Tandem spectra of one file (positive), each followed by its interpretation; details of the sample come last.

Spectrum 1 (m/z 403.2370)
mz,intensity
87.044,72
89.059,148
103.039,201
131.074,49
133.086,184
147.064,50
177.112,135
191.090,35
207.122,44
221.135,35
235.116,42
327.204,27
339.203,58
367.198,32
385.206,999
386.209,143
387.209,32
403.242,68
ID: Reads as magnesium adduct ion (MgC14H36N4O6Na+). Confidence 0.73. tR 2.5 min.

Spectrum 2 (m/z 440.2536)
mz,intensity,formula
127.076,55,C7H11O2+
147.045,420,C9H7O2+
197.051,53,
206.118,576,C12H16NO2+
218.117,84,C13H16NO2+
223.140,102,
235.151,81,
277.192,177,C16H25N2O2+
294.217,623,C16H28N3O2+
295.219,59,
302.161,56,
348.199,70,
396.287,69,
403.122,65,
424.245,56,
437.229,177,
438.235,183,
440.254,999,precursor
ID: Ion C25H34N3O4+, likely [M+H]+ of C25H33N3O4; structure open. Confidence 0.82. tR 2.7 min.
Candidates for C25H33N3O4 [M+H]+, with the chance of each: O=C(C=Cc1ccc(O)cc1)NCCCCNCCCNC(=O)CCc1ccc(O)cc1 (in silico): 0.21; other: 0.79

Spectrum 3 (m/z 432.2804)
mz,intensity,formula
89.060,229,C4H9O2+ (piece *CCOCCO)
133.086,284,C6H13O3+ (piece *CCOCCOCCO)
134.089,20,
177.111,147,C8H17O4+ (piece *CCOCCOCCOCCO)
221.138,54,C10H21O5+ (piece *CCOCCOCCOCCOCCO)
265.164,21,
283.174,16,
309.192,16,
327.201,21,
371.226,30,
397.245,11,
415.254,999,C18H39O10+ (NH3 lost)
416.257,176,
417.259,21,
432.280,359,precursor
ID: Likely Nonaethylene glycol, OCCOCCOCCOCCOCCOCCOCCOCCOCCO (C18H38O10, [M+NH4]+). Likely class: Organooxygen compounds. Confidence 0.87. tR 2.6 min.
Candidates for C18H38O10 [M+NH4]+, with the chance of each: Nonaethylene glycol, OCCOCCOCCOCCOCCOCCOCCOCCOCCO: 0.87; other: 0.13

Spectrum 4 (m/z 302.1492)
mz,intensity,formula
116.068,137,
130.064,101,
132.080,128,C9H10N+
142.002,103,
159.091,999,C10H11N2+
160.098,108,
170.060,160,C11H8NO+
171.085,78,
172.106,78,
194.087,76,
257.166,73,
258.129,76,
266.070,117,
276.127,73,
285.123,513,C16H17N2O3+ (NH3 lost)
286.126,128,
300.186,119,
302.150,156,precursor
ID: Likely trp-pro, NC(Cc1c[nH]c2ccccc12)C(=O)N1CCCC1C(=O)O or a close isomer (C16H19N3O3, [M+H]+). Likely class: Carboxylic acids and derivatives. Confidence 0.75. tR 2.6 min.
Candidates for C16H19N3O3 [M+H]+, with the chance of each: trp-pro, NC(Cc1c[nH]c2ccccc12)C(=O)N1CCCC1C(=O)O: 0.43; NC(Cc1cc2ccccc2[nH]1)C(=O)N1CCCC1C(=O)O: 0.04; other: 0.53

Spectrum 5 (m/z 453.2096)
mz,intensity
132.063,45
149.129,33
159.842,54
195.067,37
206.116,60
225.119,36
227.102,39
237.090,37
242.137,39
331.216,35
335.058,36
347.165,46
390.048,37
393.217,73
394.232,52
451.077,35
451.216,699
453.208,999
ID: Ion formula probably C18H38KO10+. Another ion of the same compound would help confirm this. tR 2.6 min.

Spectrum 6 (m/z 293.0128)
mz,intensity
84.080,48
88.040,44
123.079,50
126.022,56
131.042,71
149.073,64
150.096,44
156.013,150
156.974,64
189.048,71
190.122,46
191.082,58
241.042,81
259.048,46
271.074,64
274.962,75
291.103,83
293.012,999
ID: Small ions: 88.040 C3H6NO2+, 84.080 C5H10N+. No formula scored well. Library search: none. tR 2.5 min.

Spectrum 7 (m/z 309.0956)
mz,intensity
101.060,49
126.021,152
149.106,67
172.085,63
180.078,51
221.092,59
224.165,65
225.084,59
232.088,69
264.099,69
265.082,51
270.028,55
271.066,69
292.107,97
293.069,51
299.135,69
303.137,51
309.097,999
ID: Ion formula probably C14H14N4NaO3+. Another ion of the same compound would help confirm this. tR 2.6 min.

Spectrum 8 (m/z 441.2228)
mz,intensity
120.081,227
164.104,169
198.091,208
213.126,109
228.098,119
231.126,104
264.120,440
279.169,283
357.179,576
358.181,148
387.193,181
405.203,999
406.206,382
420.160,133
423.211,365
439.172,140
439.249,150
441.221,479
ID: Neutral losses: H2O to 423.211, 2 H2O to 405.203, C6H10O5 to 279.169. Ranked ion formulas (unconfirmed): C21H33N2O8+ 0.69. Top candidate: [M+H]+ of C21H32N2O8. If C21H33N2O8+: assigned ions: 423.211 C21H31N2O7+, 405.203 C21H29N2O6+, 387.193 C21H27N2O5+, 279.169 C15H23N2O3+, 213.126 C15H17O+, 198.091 C13H12NO+, 120.081 C8H10N+. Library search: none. tR 2.5 min.

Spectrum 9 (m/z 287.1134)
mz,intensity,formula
145.076,21,C9H9N2+
170.075,16,
172.086,228,C10H10N3+
173.107,137,C11H13N2+
174.107,22,
189.101,16,C11H13N2O+ (C3H2N2O2 lost)
190.095,19,
198.066,94,C11H8N3O+ (C3H7NO2 lost)
198.100,34,
200.083,51,
216.073,90,
216.114,39,C12H14N3O+ (C2HNO2 lost)
217.082,17,
243.087,251,C12H11N4O2+ (C2H4O lost)
244.104,76,
245.104,25,C12H13N4O2+ (C2H2O lost)
269.105,16,
287.114,999,precursor
ID: Likely 10-(2-hydroxyethyl)-7,8-dimethylbenzo[g]pteridine-2,4-dione, Cc1cc2nc3c(=O)[nH]c(=O)nc-3n(CCO)c2cc1C (C14H14N4O3, [M+H]+). Likely class: Pteridines and derivatives. Confidence 0.76. tR 2.6 min.
Candidates for C14H14N4O3 [M+H]+, with the chance of each: 10-(2-hydroxyethyl)-7,8-dimethylbenzo[g]pteridine-2,4-dione, Cc1cc2nc3c(=O)[nH]c(=O)nc-3n(CCO)c2cc1C: 0.76; other: 0.24

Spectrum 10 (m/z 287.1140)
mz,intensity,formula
145.074,13,
147.084,13,
158.080,15,
171.085,12,
172.087,133,C10H10N3+
173.105,78,
174.108,18,
175.084,13,
190.098,18,C10H12N3O+ (C4H3NO2 lost)
198.065,53,C11H8N3O+ (C3H7NO2 lost)
198.102,17,C12H12N3+ (C2H3NO3 lost)
200.083,16,C11H10N3O+ (C3H5NO2 lost)
216.077,72,C11H10N3O2+ (C3H5NO lost)
216.112,38,
243.087,160,C12H11N4O2+ (C2H4O lost)
244.104,95,
245.098,26,
287.113,999,precursor
ID: Likely 10-(2-hydroxyethyl)-7,8-dimethylbenzo[g]pteridine-2,4-dione, Cc1cc2nc3c(=O)[nH]c(=O)nc-3n(CCO)c2cc1C (C14H14N4O3, [M+H]+). Likely class: Pteridines and derivatives. Confidence 0.75. tR 2.6 min.
Candidates for C14H14N4O3 [M+H]+, with the chance of each: 10-(2-hydroxyethyl)-7,8-dimethylbenzo[g]pteridine-2,4-dione, Cc1cc2nc3c(=O)[nH]c(=O)nc-3n(CCO)c2cc1C: 0.75; other: 0.25

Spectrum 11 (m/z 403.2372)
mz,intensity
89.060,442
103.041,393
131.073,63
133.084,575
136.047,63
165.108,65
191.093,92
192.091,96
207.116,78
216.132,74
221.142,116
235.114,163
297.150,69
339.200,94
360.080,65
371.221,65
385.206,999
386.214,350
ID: Reads as magnesium adduct ion (MgC14H36N4O6Na+). Confidence 0.73. tR 2.5 min.

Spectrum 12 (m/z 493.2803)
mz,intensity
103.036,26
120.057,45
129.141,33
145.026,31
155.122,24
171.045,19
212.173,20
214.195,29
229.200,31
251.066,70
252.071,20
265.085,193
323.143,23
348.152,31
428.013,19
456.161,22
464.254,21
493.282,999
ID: Ion formula C28H37N4O4+; adduct and structure open. This scan alone may not settle the call. tR 2.7 min.

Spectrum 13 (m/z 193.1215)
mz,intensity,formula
84.081,88,
103.049,147,
131.082,56,
133.101,999,C10H13+ (C2H4O2 lost)
137.962,120,
146.058,159,
161.117,94,
170.913,79,
174.058,82,
175.108,62,
175.141,76,
193.124,414,precursor
ID: Ion formula probably C12H17O2+. Confidence 0.72. tR 2.5 min.
Candidates for C12H16O2 [M+H]+, with the chance of each: CC(=O)OC1CC2CC1C1CC=CC21: 0.27; 8-tricyclo[5.2.1.02,6]dec-4-enyl acetate, CC(=O)OC1CC2CC1C1C=CCC21: 0.09; COC(=O)C1(C)CC2C=CC1C21CC1: 0.05; other: 0.59

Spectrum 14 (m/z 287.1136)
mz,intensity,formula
145.077,20,C9H9N2+
170.071,11,C10H8N3+
172.086,171,C10H10N3+
173.106,66,
174.111,14,
189.104,11,
190.097,11,C10H12N3O+ (C4H3NO2 lost)
198.067,40,C11H8N3O+ (C3H7NO2 lost)
198.101,16,
200.081,29,C11H10N3O+ (C3H5NO2 lost)
216.076,51,C11H10N3O2+ (C3H5NO lost)
216.112,32,
217.080,21,
243.086,223,
244.109,82,C13H14N3O2+ (HNCO lost)
245.112,15,
269.101,10,
287.113,999,precursor
ID: Ion formula C14H15N4O3+; adduct and structure open. Likely class: Pteridines and derivatives. Confidence 1.00. tR 2.6 min.

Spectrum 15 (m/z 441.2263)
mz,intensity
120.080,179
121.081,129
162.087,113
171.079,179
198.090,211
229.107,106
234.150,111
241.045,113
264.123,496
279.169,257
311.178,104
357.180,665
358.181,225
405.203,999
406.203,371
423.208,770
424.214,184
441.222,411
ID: No formula scored well. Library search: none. tR 2.5 min.

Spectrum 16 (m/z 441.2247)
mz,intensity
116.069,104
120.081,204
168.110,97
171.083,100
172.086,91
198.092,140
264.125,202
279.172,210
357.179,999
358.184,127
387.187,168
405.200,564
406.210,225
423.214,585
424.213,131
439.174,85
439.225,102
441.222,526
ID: Neutral losses: H2O to 423.214, C6H10O5 to 279.172. Small ions: 120.081 C8H10N+. No formula scored well. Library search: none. tR 2.5 min.

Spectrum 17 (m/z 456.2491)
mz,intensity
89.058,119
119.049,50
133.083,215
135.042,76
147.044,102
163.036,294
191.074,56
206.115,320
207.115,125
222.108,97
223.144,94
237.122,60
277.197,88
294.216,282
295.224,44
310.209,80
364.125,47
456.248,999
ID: Ion C25H34N3O5+, likely [M+H]+ of C25H33N3O5; structure open. tR 2.7 min.

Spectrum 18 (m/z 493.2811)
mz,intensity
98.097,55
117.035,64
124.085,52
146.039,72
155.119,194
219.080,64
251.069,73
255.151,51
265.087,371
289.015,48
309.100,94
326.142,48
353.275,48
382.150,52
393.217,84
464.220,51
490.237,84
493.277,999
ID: Small ions: 155.119 C8H15N2O+, 98.097 C6H12N+. No formula scored well. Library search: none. tR 2.7 min.

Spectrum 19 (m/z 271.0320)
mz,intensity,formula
92.049,241,
108.044,155,C6H6NO+
109.042,62,
116.029,62,
120.095,34,
132.061,33,
138.038,40,
155.980,30,
156.010,999,C4H4N4OS+•
157.015,181,
158.006,51,
214.057,47,
220.131,38,
243.116,40,
247.141,31,
248.030,37,
266.030,74,
271.032,572,precursor
ID: Likely sulfamethizole, Cc1nnc(NS(=O)(=O)c2ccc(N)cc2)s1 (C9H10N4O2S2, [M+H]+). Likely class: Benzene and substituted derivatives. This scan alone may not settle the call. Confidence 0.83. tR 2.4 min.
Candidates for C9H10N4O2S2 [M+H]+, with the chance of each: sulfamethizole, Cc1nnc(NS(=O)(=O)c2ccc(N)cc2)s1: 0.83; other: 0.17

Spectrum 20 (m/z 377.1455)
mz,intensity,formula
130.999,31,
168.134,35,
172.086,157,
173.091,54,
191.083,32,
197.100,51,
198.064,59,C8H10N2O4+•
200.086,50,
216.078,178,
218.136,32,
243.087,480,
244.096,76,C14H14NO3+
271.084,34,
311.954,34,
347.062,44,
360.181,32,
375.157,33,
377.146,999,precursor
ID: [M+H]+ of C17H20N4O6; best candidate, uncertain: Riboflavin, Cc1cc2nc3c(=O)[nH]c(=O)nc-3n(CC(O)C(O)C(O)CO)c2cc1C. Likely class: Pteridines and derivatives. Confidence 0.58. tR 2.5 min.
Candidates for C17H20N4O6 [M+H]+, with the chance of each: Riboflavin, Cc1cc2nc3c(=O)[nH]c(=O)nc-3n(CC(O)C(O)C(O)CO)c2cc1C: 0.58; Cc1ccc2c(nc3c(=O)[nH]c(=O)nc-3n2CC(O)C(O)C(O)CO)c1C: 0.09; Cc1cc2nc3[nH]c(=O)n(CC(O)C(O)C(O)CO)c(=O)c3nc2cc1C: 0.03; other: 0.30

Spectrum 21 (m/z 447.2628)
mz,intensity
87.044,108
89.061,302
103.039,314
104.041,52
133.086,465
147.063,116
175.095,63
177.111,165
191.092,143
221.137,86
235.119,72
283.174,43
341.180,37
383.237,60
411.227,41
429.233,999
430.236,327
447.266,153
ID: Small ions: 103.039 C4H7O3+, 87.044 C4H7O2+. No formula scored well. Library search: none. tR 2.6 min.

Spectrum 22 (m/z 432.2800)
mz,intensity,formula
89.059,230,C4H9O2+ (piece *CCOCCO)
90.063,13,
133.085,300,C6H13O3+ (piece *CCOCCOCCO)
134.089,21,
177.112,153,C8H17O4+ (piece *CCOCCOCCOCCO)
221.138,52,C10H21O5+ (piece *CCOCCOCCOCCOCCO)
239.149,14,
265.165,24,
283.177,13,
309.190,14,
327.200,32,
371.226,28,
415.254,999,C18H39O10+ (NH3 lost)
416.257,190,
417.260,26,
432.281,411,precursor
ID: Likely Nonaethylene glycol, OCCOCCOCCOCCOCCOCCOCCOCCOCCO (C18H38O10, [M+NH4]+). Likely class: Organooxygen compounds. Confidence 0.87. tR 2.6 min.
Candidates for C18H38O10 [M+NH4]+, with the chance of each: Nonaethylene glycol, OCCOCCOCCOCCOCCOCCOCCOCCOCCO: 0.87; other: 0.13

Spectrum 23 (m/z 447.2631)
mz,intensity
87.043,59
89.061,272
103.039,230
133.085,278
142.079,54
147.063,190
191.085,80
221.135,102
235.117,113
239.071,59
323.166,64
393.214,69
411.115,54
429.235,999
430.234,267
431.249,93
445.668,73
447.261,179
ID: Small ions: 103.039 C4H7O3+, 89.061 C4H9O2+, 87.043 C4H7O2+. No formula scored well. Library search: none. tR 2.6 min.

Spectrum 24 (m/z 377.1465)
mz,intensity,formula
84.082,186,C5H10N+
86.098,93,
99.041,81,
120.080,121,C8H10N+
121.086,95,C5H13O3+
151.077,70,
165.052,81,
172.089,100,C12H12O+•
177.112,74,
194.048,81,
198.036,81,
226.117,74,
243.088,597,C12H11N4O2+
261.080,116,
294.949,79,
330.199,77,
355.168,72,
377.146,999,precursor
ID: [M+H]+ of C17H20N4O6; best candidate, uncertain: Riboflavin, Cc1cc2nc3c(=O)[nH]c(=O)nc-3n(CC(O)C(O)C(O)CO)c2cc1C. Likely class: Pteridines and derivatives. Confidence 0.58. tR 2.5 min.
Candidates for C17H20N4O6 [M+H]+, with the chance of each: Riboflavin, Cc1cc2nc3c(=O)[nH]c(=O)nc-3n(CC(O)C(O)C(O)CO)c2cc1C: 0.58; other: 0.42

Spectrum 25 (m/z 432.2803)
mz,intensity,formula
87.045,10,
89.060,226,C4H9O2+ (piece *CCOCCO)
90.062,11,
133.086,265,C6H13O3+ (piece *CCOCCOCCO)
134.089,17,
177.112,150,C8H17O4+ (piece *CCOCCOCCOCCO)
178.114,11,
221.138,53,C10H21O5+ (piece *CCOCCOCCOCCOCCO)
239.148,12,
265.165,19,
309.189,13,
327.201,32,
371.228,28,
415.254,999,C18H39O10+ (NH3 lost)
416.257,183,
417.257,30,
432.280,379,precursor
ID: Likely Nonaethylene glycol, OCCOCCOCCOCCOCCOCCOCCOCCOCCO (C18H38O10, [M+NH4]+). Likely class: Organooxygen compounds. Confidence 0.87. tR 2.6 min.
Candidates for C18H38O10 [M+NH4]+, with the chance of each: Nonaethylene glycol, OCCOCCOCCOCCOCCOCCOCCOCCOCCO: 0.87; other: 0.13

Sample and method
Species: Homo sapiens
Mass spectrometer: maXis impact HD
Preparation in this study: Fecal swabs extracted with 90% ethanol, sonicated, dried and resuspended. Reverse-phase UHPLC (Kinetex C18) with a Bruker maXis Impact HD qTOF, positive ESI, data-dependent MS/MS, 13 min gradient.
Material: stool (fecal swab)
Method: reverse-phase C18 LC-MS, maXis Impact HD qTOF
Extract: 90% ethanol-water
Dataset: American Gut Phase 1 - Metabolomics
Repository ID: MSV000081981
